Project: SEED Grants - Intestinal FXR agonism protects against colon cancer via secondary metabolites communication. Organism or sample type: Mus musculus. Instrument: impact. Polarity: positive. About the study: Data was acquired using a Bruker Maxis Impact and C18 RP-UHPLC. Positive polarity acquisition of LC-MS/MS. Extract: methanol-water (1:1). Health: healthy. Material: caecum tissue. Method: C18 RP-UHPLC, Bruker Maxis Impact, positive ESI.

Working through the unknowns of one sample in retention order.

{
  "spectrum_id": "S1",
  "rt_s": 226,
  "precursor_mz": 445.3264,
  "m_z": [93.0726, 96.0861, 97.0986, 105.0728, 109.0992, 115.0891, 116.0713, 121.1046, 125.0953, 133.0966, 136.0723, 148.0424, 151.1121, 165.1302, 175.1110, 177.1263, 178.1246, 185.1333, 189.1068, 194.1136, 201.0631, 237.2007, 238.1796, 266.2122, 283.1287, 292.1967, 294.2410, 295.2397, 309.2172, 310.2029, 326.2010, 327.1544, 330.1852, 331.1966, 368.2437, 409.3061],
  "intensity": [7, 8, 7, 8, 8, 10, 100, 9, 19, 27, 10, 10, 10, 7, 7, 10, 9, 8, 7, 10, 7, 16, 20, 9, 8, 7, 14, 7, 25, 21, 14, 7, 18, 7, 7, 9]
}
By mass alone: 151.1121 C10H15O+, 116.0713 C5H10NO2+. No formula scored well. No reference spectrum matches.

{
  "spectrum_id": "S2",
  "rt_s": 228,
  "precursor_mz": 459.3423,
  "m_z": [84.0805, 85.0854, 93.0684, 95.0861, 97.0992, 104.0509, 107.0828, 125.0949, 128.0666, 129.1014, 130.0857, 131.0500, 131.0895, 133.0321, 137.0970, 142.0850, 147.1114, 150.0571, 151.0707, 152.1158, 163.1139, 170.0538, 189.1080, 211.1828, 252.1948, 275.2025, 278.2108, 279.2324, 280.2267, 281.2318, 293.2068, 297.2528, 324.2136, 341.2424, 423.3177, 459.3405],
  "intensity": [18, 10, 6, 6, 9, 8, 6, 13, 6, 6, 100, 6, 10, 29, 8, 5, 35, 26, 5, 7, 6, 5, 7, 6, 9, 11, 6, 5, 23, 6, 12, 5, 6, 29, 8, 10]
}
Ion C24H47N2O6+, likely [M+H]+ of C24H46N2O6; structure open. A better scan would help confirm this.

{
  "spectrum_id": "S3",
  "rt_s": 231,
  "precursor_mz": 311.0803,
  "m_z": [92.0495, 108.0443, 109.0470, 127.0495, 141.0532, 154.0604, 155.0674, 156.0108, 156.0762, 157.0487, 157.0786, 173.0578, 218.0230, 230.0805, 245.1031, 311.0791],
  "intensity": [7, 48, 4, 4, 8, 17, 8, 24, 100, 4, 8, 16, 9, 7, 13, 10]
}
Likely Sulfadimethoxine, COc1cc(NS(=O)(=O)c2ccc(N)cc2)nc(OC)n1 (C12H14N4O4S, [M+H]+).
Ranked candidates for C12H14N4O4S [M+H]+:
Sulfadimethoxine, COc1cc(NS(=O)(=O)c2ccc(N)cc2)nc(OC)n1 (78%)
sulphamoprine, COc1cc(OC)nc(NS(=O)(=O)c2ccc(N)cc2)n1 (9%)
Sulfadoxine, COc1ncnc(NS(=O)(=O)c2ccc(N)cc2)c1OC (5%)
none of these (8%)

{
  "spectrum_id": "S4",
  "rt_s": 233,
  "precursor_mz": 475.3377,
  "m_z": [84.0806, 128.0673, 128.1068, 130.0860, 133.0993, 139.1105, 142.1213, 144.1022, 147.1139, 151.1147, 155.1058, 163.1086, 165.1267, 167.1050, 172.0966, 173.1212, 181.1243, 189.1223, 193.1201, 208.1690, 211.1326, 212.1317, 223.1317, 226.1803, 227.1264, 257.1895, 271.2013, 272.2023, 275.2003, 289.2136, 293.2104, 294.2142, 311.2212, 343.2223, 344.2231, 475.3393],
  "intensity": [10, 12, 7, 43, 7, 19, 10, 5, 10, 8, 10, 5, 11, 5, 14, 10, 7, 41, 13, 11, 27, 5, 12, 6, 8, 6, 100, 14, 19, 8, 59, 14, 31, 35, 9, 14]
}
By mass alone: 144.1022 C7H14NO2+, 84.0806 C5H10N+. No formula scored well. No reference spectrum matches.

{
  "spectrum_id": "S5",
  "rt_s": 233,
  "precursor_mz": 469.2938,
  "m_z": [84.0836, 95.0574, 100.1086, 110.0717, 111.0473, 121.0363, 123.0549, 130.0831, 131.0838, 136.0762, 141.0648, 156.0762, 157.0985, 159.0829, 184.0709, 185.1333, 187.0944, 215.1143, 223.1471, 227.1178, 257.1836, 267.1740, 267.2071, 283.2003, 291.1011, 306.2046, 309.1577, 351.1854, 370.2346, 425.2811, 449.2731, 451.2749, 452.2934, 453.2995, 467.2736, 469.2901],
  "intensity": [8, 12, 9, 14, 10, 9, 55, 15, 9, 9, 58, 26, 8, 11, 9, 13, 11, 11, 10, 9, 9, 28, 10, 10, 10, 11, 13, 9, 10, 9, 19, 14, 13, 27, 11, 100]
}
By mass alone: 136.0762 C8H10NO+. Possible markers: 136.0762 (tyrosine immonium). No formula scored well. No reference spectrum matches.

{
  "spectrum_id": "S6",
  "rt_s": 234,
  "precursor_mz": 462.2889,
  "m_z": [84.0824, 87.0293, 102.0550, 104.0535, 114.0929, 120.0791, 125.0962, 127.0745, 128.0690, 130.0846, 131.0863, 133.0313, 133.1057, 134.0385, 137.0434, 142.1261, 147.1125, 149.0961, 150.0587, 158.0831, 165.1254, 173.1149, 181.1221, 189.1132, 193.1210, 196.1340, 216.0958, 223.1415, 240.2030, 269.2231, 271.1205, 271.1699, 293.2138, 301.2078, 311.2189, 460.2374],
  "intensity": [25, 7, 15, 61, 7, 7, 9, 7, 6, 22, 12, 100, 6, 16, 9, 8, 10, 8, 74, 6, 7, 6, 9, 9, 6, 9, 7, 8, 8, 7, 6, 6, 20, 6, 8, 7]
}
Ion formula probably C23H44NO6S+. A better scan would help confirm this.

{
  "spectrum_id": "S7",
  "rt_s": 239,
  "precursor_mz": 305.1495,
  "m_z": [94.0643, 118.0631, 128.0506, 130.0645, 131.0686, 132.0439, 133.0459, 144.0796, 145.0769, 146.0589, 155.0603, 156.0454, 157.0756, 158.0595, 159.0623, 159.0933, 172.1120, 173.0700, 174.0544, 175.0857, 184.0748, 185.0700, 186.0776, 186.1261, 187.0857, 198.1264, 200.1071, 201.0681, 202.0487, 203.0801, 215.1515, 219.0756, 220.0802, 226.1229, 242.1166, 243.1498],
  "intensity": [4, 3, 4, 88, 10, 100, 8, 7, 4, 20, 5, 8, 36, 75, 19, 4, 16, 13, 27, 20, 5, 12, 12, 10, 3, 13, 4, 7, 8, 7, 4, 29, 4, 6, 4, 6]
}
Ion C16H21N2O4+, likely [M+H]+ of C16H20N2O4; structure open.

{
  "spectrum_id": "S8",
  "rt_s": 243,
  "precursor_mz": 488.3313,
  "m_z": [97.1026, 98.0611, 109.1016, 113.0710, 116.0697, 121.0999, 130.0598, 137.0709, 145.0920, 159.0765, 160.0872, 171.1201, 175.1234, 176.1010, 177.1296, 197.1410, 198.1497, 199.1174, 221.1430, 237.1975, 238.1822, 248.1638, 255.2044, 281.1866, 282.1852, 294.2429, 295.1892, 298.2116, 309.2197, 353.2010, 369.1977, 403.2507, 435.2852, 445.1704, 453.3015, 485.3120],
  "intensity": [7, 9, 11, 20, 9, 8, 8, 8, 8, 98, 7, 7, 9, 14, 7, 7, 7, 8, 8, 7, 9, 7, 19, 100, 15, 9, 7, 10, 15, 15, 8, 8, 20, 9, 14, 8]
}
Ion formula probably C29H46NO5+. A better scan would help confirm this.

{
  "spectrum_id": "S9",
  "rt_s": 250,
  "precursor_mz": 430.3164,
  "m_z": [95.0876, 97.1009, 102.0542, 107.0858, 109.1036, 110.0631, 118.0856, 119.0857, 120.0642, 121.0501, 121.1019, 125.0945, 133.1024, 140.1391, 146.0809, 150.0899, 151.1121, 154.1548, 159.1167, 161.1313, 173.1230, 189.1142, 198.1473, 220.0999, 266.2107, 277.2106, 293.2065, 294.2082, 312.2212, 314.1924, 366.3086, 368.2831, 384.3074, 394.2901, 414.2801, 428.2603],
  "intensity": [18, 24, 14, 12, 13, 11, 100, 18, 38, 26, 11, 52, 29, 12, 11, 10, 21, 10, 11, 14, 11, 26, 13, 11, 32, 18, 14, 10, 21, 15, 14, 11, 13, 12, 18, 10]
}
By mass alone: 151.1121 C10H15O+, 120.0642 C4H10NO3+, 119.0857 C9H11+, 118.0856 C5H12NO2+, 97.1009 C7H13+. Ranked ion formulas (unconfirmed): C23H44NO6+ (score 0.66, explains 77%). The first would be C23H43NO6 as [M+H]+. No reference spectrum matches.

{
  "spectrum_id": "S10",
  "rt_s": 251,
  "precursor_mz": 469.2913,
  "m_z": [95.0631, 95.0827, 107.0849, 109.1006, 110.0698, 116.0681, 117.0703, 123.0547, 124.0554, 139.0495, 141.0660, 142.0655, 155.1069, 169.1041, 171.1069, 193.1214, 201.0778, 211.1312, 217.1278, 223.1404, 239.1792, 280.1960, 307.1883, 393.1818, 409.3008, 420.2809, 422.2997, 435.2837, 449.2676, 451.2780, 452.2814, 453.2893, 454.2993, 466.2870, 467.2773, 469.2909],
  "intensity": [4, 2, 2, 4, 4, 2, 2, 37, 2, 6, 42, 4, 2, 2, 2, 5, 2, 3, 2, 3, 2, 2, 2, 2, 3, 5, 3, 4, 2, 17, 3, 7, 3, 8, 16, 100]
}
Neutral losses: H2O to 451.2780. By mass alone: 142.0655 C10H8N+, 109.1006 C8H13+, 107.0849 C8H11+. No formula scored well. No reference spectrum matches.

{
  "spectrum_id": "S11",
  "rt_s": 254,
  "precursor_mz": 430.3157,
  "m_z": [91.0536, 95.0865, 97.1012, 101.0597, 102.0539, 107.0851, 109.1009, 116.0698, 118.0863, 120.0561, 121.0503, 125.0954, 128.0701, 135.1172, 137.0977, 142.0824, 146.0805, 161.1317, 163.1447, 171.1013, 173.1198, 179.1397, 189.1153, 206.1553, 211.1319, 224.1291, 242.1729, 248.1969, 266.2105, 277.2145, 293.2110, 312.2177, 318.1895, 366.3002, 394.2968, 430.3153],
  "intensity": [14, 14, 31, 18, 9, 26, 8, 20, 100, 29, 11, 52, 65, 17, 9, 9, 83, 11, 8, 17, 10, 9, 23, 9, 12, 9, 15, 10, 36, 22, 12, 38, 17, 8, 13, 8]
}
Neutral losses: 2 H2O to 394.2968. By mass alone: 146.0805 C6H12NO3+, 118.0863 C5H12NO2+, 116.0698 C5H10NO2+, 107.0851 C8H11+, 97.1012 C7H13+. Ranked ion formulas (unconfirmed): C23H44NO6+ (score 0.59, explains 92%). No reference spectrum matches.

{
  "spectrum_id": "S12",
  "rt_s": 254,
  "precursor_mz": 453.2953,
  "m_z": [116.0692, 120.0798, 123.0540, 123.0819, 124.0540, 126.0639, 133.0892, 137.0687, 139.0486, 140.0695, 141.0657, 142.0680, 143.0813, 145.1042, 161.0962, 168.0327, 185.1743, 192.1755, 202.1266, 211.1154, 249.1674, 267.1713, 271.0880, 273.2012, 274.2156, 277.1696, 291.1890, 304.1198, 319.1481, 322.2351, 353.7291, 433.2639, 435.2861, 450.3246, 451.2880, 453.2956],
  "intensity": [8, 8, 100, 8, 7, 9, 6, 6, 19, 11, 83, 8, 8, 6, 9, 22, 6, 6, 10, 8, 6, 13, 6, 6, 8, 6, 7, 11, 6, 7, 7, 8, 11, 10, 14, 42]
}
Neutral losses: H2O to 435.2861. By mass alone: 116.0692 C5H10NO2+. No formula scored well. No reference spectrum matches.

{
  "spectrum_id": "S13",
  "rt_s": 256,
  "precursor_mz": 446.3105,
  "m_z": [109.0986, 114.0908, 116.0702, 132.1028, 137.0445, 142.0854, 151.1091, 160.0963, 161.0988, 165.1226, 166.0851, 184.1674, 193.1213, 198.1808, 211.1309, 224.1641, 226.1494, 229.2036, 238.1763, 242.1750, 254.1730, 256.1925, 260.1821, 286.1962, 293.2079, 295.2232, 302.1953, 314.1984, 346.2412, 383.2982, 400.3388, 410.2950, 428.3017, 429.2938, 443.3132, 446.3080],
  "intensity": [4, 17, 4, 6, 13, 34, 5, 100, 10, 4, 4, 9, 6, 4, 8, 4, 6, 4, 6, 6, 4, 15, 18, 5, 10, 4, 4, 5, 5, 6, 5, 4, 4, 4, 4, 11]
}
Ion formula probably C23H44NO7+.

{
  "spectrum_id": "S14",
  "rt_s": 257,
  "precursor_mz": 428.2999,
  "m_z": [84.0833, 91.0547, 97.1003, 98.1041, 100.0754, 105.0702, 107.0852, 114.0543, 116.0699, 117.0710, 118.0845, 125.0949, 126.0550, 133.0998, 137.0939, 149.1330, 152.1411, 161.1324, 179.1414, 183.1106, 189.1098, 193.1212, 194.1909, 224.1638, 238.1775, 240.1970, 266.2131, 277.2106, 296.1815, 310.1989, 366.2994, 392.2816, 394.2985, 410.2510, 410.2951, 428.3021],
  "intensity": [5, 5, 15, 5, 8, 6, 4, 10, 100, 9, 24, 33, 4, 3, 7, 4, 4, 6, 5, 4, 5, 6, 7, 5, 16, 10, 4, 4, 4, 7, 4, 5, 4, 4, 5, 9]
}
Ion formula probably C23H42NO6+.

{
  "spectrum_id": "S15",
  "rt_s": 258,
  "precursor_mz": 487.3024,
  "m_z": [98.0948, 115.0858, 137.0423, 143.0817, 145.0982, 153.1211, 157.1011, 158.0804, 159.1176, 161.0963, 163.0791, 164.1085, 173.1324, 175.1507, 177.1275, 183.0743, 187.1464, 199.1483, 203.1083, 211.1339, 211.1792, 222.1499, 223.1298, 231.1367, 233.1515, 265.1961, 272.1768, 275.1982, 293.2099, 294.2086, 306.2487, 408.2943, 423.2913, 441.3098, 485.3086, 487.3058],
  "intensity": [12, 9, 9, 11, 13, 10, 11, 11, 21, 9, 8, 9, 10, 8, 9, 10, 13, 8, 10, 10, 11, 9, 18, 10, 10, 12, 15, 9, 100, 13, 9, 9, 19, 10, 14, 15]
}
Ion formula probably C29H43O6+. A better scan would help confirm this.

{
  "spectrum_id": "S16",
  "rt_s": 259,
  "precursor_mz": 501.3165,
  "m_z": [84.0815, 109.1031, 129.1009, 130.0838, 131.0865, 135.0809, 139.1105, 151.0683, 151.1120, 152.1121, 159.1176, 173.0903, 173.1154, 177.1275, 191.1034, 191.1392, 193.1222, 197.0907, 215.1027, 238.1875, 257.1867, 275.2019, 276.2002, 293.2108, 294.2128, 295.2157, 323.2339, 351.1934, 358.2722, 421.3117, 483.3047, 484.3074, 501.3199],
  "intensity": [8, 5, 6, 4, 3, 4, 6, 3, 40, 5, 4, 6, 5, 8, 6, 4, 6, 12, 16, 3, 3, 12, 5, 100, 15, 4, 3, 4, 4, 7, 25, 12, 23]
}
Neutral losses: H2O to 483.3047. By mass alone: 151.1120 C10H15O+, 84.0815 C5H10N+. No formula scored well. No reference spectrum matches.
